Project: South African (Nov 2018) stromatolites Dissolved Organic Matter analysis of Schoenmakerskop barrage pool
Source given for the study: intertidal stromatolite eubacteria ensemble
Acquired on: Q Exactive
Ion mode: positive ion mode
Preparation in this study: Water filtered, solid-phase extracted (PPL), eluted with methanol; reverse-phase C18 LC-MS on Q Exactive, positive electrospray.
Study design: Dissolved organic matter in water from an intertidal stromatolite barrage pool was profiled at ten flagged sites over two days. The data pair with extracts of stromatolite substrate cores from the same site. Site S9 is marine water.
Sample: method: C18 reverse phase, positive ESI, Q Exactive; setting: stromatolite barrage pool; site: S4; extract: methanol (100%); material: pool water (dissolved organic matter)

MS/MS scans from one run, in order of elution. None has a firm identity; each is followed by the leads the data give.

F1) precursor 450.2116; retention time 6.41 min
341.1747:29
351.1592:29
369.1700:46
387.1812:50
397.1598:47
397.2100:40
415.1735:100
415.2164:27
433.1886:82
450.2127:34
Best ion formula, uncertain: C23H32NO8+. Estimated probability 0.66.
Peak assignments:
- m/z 341.1747 C21H25O4+
- m/z 351.1592 C22H23O4+ loss of CH9NO4
- m/z 369.1700 C22H25O5+ loss of CH7NO3
- m/z 387.1812 C22H27O6+ loss of CH5NO2
- m/z 397.2100 C20H31NO7+•
- m/z 450.2127 C23H32NO8+ (precursor)

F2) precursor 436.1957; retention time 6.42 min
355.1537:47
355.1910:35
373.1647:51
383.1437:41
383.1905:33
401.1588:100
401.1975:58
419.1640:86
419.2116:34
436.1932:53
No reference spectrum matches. Formula: undetermined. Neutral losses: H2O + NH3 to 401.1588.

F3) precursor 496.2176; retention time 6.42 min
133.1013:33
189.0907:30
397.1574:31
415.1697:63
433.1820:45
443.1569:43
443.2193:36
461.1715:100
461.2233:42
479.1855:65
Likely formula C24H30O10 ([M+NH4]+, ion C24H34NO10+). Estimated probability 0.94.
Peak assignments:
- m/z 133.1013 C10H13+
- m/z 189.0907 C12H13O2+

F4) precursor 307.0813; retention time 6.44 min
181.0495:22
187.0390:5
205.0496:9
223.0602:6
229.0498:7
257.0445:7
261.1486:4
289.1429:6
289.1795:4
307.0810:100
Likely formula C15H14O7 ([M+H]+, ion C15H15O7+). Estimated probability 0.74.
Peak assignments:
- m/z 181.0495 C9H9O4+
- m/z 187.0390 C11H7O3+
- m/z 205.0496 C11H9O4+
- m/z 223.0602 C11H11O5+ loss of C4H4O2
- m/z 229.0498 C13H9O4+ loss of C2H6O3
- m/z 257.0445 C14H9O5+ loss of CH6O2
- m/z 307.0810 C15H15O7+ (precursor)

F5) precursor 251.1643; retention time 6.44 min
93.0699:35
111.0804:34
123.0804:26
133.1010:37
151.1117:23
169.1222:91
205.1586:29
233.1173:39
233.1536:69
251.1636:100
Likely formula C15H22O3 ([M+H]+, ion C15H23O3+). Estimated probability 0.83.
Peak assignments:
- m/z 93.0699 C7H9+
- m/z 111.0804 C7H11O+
- m/z 123.0804 C8H11O+
- m/z 133.1010 C10H13+
- m/z 151.1117 C10H15O+
- m/z 169.1222 C10H17O2+ loss of C5H6O
- m/z 205.1586 C14H21O+ loss of CH2O2
- m/z 233.1536 C15H21O2+ loss of H2O
- m/z 251.1636 C15H23O3+ (precursor)

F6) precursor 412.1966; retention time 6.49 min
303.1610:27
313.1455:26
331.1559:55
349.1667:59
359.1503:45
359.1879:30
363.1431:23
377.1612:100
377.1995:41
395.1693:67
Likely formula C20H26O8 ([M+NH4]+, ion C20H30NO8+).

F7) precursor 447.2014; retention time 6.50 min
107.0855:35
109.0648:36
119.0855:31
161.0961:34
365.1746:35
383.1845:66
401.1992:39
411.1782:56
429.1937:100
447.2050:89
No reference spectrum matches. Formula: undetermined. Neutral losses: CH2O2 + H2O to 383.1845. Small ions: 119.0855 C9H11+, 109.0648 C7H9O+, 107.0855 C8H11+.

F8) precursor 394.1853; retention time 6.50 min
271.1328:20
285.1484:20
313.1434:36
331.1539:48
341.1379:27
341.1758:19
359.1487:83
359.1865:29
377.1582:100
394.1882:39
Likely formula C20H24O7 ([M+NH4]+, ion C20H28NO7+). Estimated probability 0.96.
Peak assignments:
- m/z 271.1328 C17H19O3+
- m/z 285.1484 C18H21O3+
- m/z 313.1434 C19H21O4+ loss of CH7NO3
- m/z 331.1539 C19H23O5+ loss of CH5NO2
- m/z 341.1379 C20H21O5+ loss of 2 H2O + NH3
- m/z 359.1487 C20H23O6+ loss of H2O + NH3
- m/z 394.1882 C20H28NO7+ (precursor)

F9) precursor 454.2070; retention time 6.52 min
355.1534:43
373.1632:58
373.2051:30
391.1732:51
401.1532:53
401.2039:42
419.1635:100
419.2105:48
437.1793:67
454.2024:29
Composition C22H32NO9+; not identified further. Estimated probability 1.00.
Peak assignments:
- m/z 355.1534 C21H23O5+ loss of CH9NO4
- m/z 401.2039 C19H31NO8+•
- m/z 437.1793 C22H29O9+ loss of NH3
- m/z 454.2024 C22H32NO9+ (precursor)

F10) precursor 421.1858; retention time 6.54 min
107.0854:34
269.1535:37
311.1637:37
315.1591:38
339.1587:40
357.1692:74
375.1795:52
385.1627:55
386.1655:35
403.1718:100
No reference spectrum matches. Formula: undetermined. Neutral losses: CH2O2 to 375.1795, CH2O2 + H2O to 357.1692. Small ions: 107.0854 C8H11+.

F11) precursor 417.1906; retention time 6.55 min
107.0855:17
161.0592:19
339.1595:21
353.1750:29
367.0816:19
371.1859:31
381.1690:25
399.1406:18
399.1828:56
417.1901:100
Likely formula C23H28O7 ([M+H]+, ion C23H29O7+). Estimated probability 0.72.
Peak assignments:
- m/z 107.0855 C8H11+
- m/z 161.0592 C10H9O2+
- m/z 339.1595 C21H23O4+ loss of C2H6O3
- m/z 353.1750 C22H25O4+ loss of CH2O2 + H2O
- m/z 371.1859 C22H27O5+ loss of CH2O2
- m/z 381.1690 C23H25O5+ loss of 2 H2O
- m/z 417.1901 C23H29O7+ (precursor)

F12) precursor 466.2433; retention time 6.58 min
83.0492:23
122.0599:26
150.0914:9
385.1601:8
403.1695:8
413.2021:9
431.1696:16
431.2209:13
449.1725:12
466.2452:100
Best ion formula, uncertain: C24H36NO8+. Estimated probability 0.65.
Peak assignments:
- m/z 83.0492 C5H7O+
- m/z 122.0599 C7H8NO+
- m/z 150.0914 C9H12NO+
- m/z 466.2452 C24H36NO8+ (precursor)

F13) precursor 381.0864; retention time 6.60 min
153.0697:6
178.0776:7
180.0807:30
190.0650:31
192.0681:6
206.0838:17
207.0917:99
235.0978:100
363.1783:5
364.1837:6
Tentatively O=C(O)c1c(Cl)ncn1Cc1ccc(-c2ccccc2-c2nn[nH]n2)cc1 or a related isomer (C18H13ClN6O2, [M+H]+). Estimated probability 0.51.
Peak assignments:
- m/z 153.0697 C12H9+
- m/z 180.0807 C13H10N+
- m/z 190.0650 C14H8N+
- m/z 206.0838 C14H10N2+•
- m/z 207.0917 C14H11N2+
- m/z 235.0978 C14H11N4+
Candidates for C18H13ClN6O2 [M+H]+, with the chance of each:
- O=C(O)c1c(Cl)ncn1Cc1ccc(-c2ccccc2-c2nn[nH]n2)cc1 (0.18)
- O=c1[nH]c(=O)n(Cc2ccc(-c3ccccc3-c3nn[nH]n3)cc2)cc1Cl (in silico) (0.03)
- not listed (0.79)

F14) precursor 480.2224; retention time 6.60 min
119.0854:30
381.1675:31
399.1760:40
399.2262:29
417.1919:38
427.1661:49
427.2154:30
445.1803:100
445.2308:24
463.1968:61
Likely formula C24H30O9 ([M+NH4]+, ion C24H34NO9+). Estimated probability 0.94.
Peak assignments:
- m/z 119.0854 C9H11+
- m/z 417.1919 C23H29O7+ loss of CH5NO2
- m/z 463.1968 C24H31O9+ loss of NH3

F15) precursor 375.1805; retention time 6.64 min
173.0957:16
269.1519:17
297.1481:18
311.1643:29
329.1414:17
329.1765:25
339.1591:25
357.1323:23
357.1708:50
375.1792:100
Composition C21H27O6+; not identified further. Estimated probability 1.00.
Peak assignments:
- m/z 173.0957 C12H13O+
- m/z 297.1481 C19H21O3+ loss of C2H6O3
- m/z 311.1643 C20H23O3+ loss of CH2O2 + H2O
- m/z 339.1591 C21H23O4+ loss of 2 H2O
- m/z 375.1792 C21H27O6+ (precursor)
